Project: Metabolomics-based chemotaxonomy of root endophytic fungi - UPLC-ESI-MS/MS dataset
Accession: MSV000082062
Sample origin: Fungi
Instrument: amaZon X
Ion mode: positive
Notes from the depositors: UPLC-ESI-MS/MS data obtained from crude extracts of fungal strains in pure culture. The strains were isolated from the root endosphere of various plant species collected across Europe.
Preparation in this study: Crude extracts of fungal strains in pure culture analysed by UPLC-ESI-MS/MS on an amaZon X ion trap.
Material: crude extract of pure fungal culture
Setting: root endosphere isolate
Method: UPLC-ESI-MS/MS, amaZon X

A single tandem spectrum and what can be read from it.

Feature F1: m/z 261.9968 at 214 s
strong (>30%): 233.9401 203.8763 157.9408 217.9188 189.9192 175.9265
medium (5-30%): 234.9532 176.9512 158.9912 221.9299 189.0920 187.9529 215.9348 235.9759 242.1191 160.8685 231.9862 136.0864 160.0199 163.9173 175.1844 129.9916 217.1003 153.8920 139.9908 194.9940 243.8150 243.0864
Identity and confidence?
Reads as inorganic or metal-containing ion. Confidence 0.65.
